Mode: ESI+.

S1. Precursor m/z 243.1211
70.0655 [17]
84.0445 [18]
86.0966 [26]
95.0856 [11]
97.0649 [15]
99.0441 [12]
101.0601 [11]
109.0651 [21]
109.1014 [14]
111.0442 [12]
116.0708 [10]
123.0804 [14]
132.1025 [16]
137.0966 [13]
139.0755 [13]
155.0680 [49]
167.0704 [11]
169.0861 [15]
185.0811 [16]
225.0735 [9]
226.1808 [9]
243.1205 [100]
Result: Small ions: 132.1025 C6H14NO2+, 109.1014 C8H13+, 109.0651 C7H9O+, 101.0601 C5H9O2+, 95.0856 C7H11+, 86.0966 C5H12N+, 84.0445 C4H6NO+, 70.0655 C4H8N+. Commonly read as 86.0966 (leucine or isoleucine immonium), 84.0445 (glutamate or glutamine fragment), 70.0655 (proline immonium), though other structures fit. Retention time: 43 s.

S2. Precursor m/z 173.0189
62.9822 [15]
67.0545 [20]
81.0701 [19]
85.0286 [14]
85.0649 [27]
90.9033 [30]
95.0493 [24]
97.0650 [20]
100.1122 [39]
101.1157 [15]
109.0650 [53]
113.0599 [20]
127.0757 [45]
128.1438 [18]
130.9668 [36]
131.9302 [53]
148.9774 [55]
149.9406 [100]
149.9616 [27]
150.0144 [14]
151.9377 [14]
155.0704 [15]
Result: Unknown. Retention time: 50 s.

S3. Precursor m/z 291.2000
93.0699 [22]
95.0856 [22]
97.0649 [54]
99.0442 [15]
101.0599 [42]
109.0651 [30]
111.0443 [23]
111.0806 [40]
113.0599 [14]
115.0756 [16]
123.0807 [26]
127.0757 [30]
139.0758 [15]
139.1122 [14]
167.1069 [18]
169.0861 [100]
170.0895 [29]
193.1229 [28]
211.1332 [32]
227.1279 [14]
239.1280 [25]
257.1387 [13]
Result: Ion formula probably C14H28NO5+. The selected precursor is its M+1 isotope peak. Retention time: 134 s.

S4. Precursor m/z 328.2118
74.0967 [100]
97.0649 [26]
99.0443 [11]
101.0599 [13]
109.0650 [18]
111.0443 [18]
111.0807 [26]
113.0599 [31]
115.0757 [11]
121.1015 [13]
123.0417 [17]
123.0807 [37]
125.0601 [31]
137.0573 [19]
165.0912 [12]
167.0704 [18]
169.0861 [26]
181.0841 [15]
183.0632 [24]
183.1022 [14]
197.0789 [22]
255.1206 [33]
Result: Ion formula probably C17H30NO5+. This ion alone may not settle the call. Retention time: 177 s.
Peaks: 74.0967 C4H12N+ | 97.0649 C6H9O+ | 99.0443 C5H7O2+ | 101.0599 C5H9O2+ | 109.0650 C7H9O+ | 111.0443 C6H7O2+ | 111.0807 C7H11O+ | 113.0599 C6H9O2+ | 115.0757 C6H11O2+ | 125.0601 C7H9O2+ | 165.0912 C10H13O2+ | 167.0704 C9H11O3+ | 169.0861 C9H13O3+ | 183.1022 C10H15O3+

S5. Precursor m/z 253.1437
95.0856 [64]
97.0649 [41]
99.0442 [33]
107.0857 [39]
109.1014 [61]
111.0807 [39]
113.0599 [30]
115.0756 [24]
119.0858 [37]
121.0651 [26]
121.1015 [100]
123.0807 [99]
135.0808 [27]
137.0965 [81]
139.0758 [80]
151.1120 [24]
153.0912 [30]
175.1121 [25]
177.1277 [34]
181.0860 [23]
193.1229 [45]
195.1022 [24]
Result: Ion formula C14H21O4+; adduct and structure open. This scan alone may not settle the call. Retention time: 233 s.
Peaks: 95.0856 C7H11+ | 97.0649 C6H9O+ | 99.0442 C5H7O2+ | 107.0857 C8H11+ | 109.1014 C8H13+ | 111.0807 C7H11O+ | 113.0599 C6H9O2+ | 115.0756 C6H11O2+ | 119.0858 C9H11+ | 121.0651 C8H9O+ | 135.0808 C9H11O+ | 139.0758 C8H11O2+ | 151.1120 C10H15O+ | 153.0912 C9H13O2+ | 175.1121 C12H15O+ (loss of C2H6O3) | 177.1277 C12H17O+ (loss of C2H4O3) | 181.0860 C10H13O3+ (loss of C4H8O) | 193.1229 C12H17O2+ (loss of C2H4O2) | 195.1022 C11H15O3+ (loss of C3H6O)

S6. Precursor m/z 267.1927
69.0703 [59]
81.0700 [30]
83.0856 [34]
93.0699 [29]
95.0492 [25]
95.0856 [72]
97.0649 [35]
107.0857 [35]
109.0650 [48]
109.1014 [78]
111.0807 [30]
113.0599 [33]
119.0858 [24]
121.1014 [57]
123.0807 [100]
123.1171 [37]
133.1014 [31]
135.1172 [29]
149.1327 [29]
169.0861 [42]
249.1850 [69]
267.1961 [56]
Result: Tentative formulas, best first: C14H28NaO3+ 0.09. Small ions: 83.0856 C6H11+, 69.0703 C5H9+. Retention time: 269 s.

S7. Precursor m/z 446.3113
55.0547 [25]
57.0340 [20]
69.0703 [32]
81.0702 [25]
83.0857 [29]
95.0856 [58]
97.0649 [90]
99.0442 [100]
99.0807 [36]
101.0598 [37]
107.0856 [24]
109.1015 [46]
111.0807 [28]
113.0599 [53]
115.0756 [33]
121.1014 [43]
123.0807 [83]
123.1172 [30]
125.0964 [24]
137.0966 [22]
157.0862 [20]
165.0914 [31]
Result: C23H44NO7+; most likely C23H40O7 as [M+NH4]+. No structure assigned. Retention time: 300 s.
Peaks: 55.0547 C4H7+ | 57.0340 C3H5O+ | 69.0703 C5H9+ | 81.0702 C6H9+ | 83.0857 C6H11+ | 95.0856 C7H11+ | 97.0649 C6H9O+ | 99.0442 C5H7O2+ | 99.0807 C6H11O+ | 101.0598 C5H9O2+ | 107.0856 C8H11+ | 109.1015 C8H13+ | 111.0807 C7H11O+ | 113.0599 C6H9O2+ | 115.0756 C6H11O2+ | 123.1172 C9H15+ | 125.0964 C8H13O+ | 157.0862 C8H13O3+ | 165.0914 C10H13O2+

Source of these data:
Organism: Mus musculus
Instrument: Q Exactive
Material: feces
Treatment: mono-colonized with Bacteroides dorei
Data set: Mono-Colonized GF Reporter Mice
